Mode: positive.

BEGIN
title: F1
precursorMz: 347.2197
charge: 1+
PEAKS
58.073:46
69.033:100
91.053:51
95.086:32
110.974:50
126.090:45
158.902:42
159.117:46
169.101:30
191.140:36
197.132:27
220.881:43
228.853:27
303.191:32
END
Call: Best ion formula, uncertain: C19H32NaO4+. Observed at 2.3 min.

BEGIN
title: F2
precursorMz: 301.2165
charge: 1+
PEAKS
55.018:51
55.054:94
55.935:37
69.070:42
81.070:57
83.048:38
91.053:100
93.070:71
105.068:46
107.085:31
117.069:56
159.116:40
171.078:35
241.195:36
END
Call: Composition C20H29O2+; not identified further. Confidence 1.00. Observed at 2.3 min.
Peaks: m/z 55.018 C3H3O+; m/z 55.054 C4H7+; m/z 69.070 C5H9+; m/z 81.070 C6H9+; m/z 83.048 C5H7O+; m/z 93.070 C7H9+; m/z 107.085 C8H11+; m/z 117.069 C9H9+; m/z 159.116 C12H15+; m/z 241.195 C18H25+ (loss of C2H4O2)

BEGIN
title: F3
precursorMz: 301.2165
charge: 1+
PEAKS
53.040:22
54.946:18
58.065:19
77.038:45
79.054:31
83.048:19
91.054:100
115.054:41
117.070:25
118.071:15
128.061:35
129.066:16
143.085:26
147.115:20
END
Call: Ion C20H29O2+, likely [M+H]+ of C20H28O2; structure open. Confidence 0.77. Observed at 2.3 min.
Structure candidates for C20H28O2 [M+H]+, most likely first: 3.alpha.-Hydroxynorethynodrel, C#CC1(O)CCC2C3CCC4=C(CCC(O)C4)C3CCC21C (13%); Methandrostenolone, CC12C=CC(=O)C=C1CCC1C2CCC2(C)C1CCC2(C)O (5%); other (82%)
Peaks: m/z 53.040 C4H5+; m/z 77.038 C6H5+; m/z 79.054 C6H7+; m/z 91.054 C7H7+; m/z 115.054 C9H7+; m/z 117.070 C9H9+; m/z 128.061 C10H8+•; m/z 143.085 C11H11+

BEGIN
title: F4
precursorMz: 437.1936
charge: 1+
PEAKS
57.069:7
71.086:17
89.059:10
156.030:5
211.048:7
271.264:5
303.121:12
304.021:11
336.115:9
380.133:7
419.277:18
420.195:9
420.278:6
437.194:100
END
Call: Best ion formula, uncertain: C24H30NaO6+. Observed at 2.3 min.

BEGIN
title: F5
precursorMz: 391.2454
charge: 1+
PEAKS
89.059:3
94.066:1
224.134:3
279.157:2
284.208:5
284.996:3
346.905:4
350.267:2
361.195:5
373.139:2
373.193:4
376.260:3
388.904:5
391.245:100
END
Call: Low-mass fragments fit 94.066 C6H8N+, 89.059 C4H9O2+. Possible markers: 89.059 (polyethylene glycol unit). Observed at 2.3 min.

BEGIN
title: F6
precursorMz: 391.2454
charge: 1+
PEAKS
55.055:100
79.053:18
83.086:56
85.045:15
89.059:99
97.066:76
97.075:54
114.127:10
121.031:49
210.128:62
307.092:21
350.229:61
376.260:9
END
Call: Low-mass fragments fit 114.127 C7H16N+, 97.075 C5H9N2+, 89.059 C4H9O2+, 83.086 C6H11+, 55.055 C4H7+. Possible markers: 89.059 (polyethylene glycol unit). Observed at 2.3 min.

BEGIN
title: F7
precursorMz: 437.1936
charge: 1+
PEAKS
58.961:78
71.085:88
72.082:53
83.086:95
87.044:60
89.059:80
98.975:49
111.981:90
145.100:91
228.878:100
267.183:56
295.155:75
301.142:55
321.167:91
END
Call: Best ion formula, uncertain: C24H30NaO6+. Observed at 2.3 min.

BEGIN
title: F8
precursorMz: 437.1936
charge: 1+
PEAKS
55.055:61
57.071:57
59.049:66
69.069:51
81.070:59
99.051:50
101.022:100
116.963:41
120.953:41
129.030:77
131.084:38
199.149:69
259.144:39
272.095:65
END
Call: Best ion formula, uncertain: C24H30NaO6+. A better scan would help confirm this. Confidence 0.87. Observed at 2.4 min.
Peaks: m/z 55.055 C4H7+; m/z 57.071 C4H9+; m/z 59.049 C3H7O+; m/z 81.070 C6H9+; m/z 101.022 C4H5O3+; m/z 129.030 C7H6NaO+; m/z 199.149 C15H19+

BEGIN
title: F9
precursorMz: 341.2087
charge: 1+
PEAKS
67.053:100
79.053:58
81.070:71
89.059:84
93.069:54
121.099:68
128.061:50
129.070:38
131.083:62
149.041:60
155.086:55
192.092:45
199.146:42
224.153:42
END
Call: Best ion formula, uncertain: C20H30NaO3+. Confidence 0.54. Observed at 2.4 min.
Peaks: m/z 67.053 C5H7+; m/z 81.070 C6H9+; m/z 93.069 C7H9+; m/z 128.061 C10H8+•; m/z 129.070 C10H9+; m/z 155.086 C12H11+

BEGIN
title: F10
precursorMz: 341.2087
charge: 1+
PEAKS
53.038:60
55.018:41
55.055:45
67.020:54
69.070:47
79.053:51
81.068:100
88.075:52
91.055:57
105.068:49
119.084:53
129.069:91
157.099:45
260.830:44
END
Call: Best ion formula, uncertain: C20H30NaO3+. Confidence 0.85. Observed at 2.4 min.
Peaks: m/z 53.038 C4H5+; m/z 55.018 C3H3O+; m/z 55.055 C4H7+; m/z 69.070 C5H9+; m/z 129.069 C10H9+

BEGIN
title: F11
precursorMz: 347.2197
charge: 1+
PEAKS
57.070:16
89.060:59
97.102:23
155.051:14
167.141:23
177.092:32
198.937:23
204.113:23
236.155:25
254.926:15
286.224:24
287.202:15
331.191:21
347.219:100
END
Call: Low-mass fragments fit 89.060 C4H9O2+, 57.070 C4H9+. Possible markers: 89.060 (polyethylene glycol unit). Observed at 2.4 min.

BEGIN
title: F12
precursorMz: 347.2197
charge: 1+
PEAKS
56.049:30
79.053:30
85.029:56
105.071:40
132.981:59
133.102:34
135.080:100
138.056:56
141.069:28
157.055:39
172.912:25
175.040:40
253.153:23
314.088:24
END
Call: Low-mass fragments fit 141.069 C11H9+, 138.056 C7H8NO2+, 133.102 C10H13+, 105.071 C8H9+, 85.029 C4H5O2+, 56.049 C3H6N+. Observed at 2.4 min.

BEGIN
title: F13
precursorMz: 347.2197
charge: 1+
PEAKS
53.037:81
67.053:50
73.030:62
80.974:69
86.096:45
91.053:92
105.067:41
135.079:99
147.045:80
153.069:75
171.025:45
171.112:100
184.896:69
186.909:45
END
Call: Low-mass fragments fit 91.053 C7H7+, 86.096 C5H12N+. Possible markers: 91.053 (benzyl or tropylium), 86.096 (leucine or isoleucine immonium). Observed at 2.4 min.

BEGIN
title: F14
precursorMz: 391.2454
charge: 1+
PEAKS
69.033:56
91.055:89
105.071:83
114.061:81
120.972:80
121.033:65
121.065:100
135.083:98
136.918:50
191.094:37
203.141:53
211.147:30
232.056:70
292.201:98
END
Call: Low-mass fragments fit 105.071 C8H9+, 91.055 C7H7+. Possible markers: 91.055 (benzyl or tropylium). Observed at 2.4 min.

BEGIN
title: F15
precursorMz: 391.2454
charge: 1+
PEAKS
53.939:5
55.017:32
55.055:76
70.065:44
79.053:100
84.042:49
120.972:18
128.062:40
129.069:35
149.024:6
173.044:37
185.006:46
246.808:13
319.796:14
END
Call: Low-mass fragments fit 129.069 C10H9+, 70.065 C4H8N+, 55.055 C4H7+, 55.017 C3H3O+. Possible markers: 70.065 (proline immonium). Observed at 2.4 min.

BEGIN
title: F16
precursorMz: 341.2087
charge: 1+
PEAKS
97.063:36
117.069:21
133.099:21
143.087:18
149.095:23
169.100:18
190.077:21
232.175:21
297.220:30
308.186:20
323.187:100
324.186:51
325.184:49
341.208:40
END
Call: Best ion formula, uncertain: C20H30NaO3+. A better scan would help confirm this. Observed at 2.4 min.

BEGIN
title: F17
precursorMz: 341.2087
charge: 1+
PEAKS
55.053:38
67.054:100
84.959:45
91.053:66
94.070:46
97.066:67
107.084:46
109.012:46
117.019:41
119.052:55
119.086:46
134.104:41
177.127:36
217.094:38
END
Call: Ion C20H30NaO3+, likely [M+Na]+ of C20H30O3; structure open. Observed at 2.4 min.

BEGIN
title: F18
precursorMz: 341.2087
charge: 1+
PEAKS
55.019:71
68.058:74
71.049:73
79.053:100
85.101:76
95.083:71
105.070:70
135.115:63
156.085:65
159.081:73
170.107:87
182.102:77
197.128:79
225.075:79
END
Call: Best ion formula, uncertain: C20H30NaO3+. Confidence 0.69. Observed at 2.4 min.
Peaks: m/z 55.019 C3H3O+; m/z 71.049 C4H7O+; m/z 79.053 C6H7+; m/z 85.101 C6H13+; m/z 105.070 C8H9+; m/z 159.081 C11H11O+

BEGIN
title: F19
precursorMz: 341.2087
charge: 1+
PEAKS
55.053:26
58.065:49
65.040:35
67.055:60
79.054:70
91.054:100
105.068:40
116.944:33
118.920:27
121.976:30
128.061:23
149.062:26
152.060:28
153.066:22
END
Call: Best ion formula, uncertain: C20H30NaO3+. Confidence 0.85. Observed at 2.4 min.
Peaks: m/z 55.053 C4H7+; m/z 67.055 C5H7+; m/z 79.054 C6H7+; m/z 91.054 C7H7+; m/z 128.061 C10H8+•

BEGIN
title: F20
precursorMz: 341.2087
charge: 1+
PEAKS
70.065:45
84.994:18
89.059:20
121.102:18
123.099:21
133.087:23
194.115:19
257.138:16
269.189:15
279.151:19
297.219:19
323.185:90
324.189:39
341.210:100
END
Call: Neutral losses: CO2 to 297.219. Low-mass fragments fit 121.102 C9H13+, 89.059 C4H9O2+, 70.065 C4H8N+. Possible markers: 89.059 (polyethylene glycol unit), 70.065 (proline immonium). Observed at 2.4 min.

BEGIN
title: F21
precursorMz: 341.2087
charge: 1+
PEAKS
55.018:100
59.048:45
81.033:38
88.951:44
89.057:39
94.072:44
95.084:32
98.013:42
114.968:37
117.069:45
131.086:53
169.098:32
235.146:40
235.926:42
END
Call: Best ion formula, uncertain: C20H30NaO3+. Observed at 2.4 min.

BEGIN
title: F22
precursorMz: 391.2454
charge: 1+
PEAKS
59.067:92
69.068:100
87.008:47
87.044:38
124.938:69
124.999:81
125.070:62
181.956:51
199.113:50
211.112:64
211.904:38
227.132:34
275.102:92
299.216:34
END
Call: Low-mass fragments fit 87.044 C4H7O2+, 87.008 C3H3O3+. Observed at 2.4 min.

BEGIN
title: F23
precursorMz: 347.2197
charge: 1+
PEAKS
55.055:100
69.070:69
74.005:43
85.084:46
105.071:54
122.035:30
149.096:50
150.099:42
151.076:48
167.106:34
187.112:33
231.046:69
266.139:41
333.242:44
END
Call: Low-mass fragments fit 149.096 C10H13O+, 105.071 C8H9+, 69.070 C5H9+, 55.055 C4H7+. Observed at 2.4 min.

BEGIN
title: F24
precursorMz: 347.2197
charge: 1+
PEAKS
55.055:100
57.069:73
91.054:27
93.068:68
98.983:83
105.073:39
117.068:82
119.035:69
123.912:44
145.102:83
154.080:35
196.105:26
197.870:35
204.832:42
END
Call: Low-mass fragments fit 145.102 C11H13+, 91.054 C7H7+, 57.069 C4H9+, 55.055 C4H7+. Possible markers: 91.054 (benzyl or tropylium). Observed at 2.4 min.

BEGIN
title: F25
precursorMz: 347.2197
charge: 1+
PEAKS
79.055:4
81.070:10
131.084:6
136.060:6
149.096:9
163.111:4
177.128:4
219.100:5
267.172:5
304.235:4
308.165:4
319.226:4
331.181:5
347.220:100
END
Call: Best ion formula, uncertain: C19H32NaO4+. Observed at 2.4 min.

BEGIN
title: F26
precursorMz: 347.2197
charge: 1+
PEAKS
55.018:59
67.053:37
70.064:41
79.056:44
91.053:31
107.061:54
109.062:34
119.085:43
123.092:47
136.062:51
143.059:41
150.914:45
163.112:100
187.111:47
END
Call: Low-mass fragments fit 123.092 C7H11N2+, 70.064 C4H8N+, 67.053 C5H7+, 55.018 C3H3O+. Possible markers: 70.064 (proline immonium). Observed at 2.4 min.

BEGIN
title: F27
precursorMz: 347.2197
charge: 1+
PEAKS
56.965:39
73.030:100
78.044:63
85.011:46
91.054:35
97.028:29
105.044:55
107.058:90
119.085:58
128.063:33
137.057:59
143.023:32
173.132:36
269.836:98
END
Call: Low-mass fragments fit 173.132 C13H17+, 119.085 C9H11+, 105.044 C6H5N2+, 91.054 C7H7+. Possible markers: 91.054 (benzyl or tropylium). Observed at 2.4 min.

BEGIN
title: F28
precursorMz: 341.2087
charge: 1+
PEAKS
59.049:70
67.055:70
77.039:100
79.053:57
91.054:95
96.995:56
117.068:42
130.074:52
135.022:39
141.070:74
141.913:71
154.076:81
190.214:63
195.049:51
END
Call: Best ion formula, uncertain: C20H30NaO3+. Observed at 2.4 min.

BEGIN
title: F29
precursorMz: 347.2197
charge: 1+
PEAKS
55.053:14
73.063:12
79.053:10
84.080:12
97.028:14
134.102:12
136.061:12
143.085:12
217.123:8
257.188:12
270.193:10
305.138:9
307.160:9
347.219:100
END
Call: Low-mass fragments fit 143.085 C11H11+, 84.080 C5H10N+. Possible markers: 84.080 (lysine or pipecolate immonium). Observed at 2.5 min.

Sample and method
Organism or sample type: Tunicata
Instrument: 6545 Q-TOF LC/MS
Preparation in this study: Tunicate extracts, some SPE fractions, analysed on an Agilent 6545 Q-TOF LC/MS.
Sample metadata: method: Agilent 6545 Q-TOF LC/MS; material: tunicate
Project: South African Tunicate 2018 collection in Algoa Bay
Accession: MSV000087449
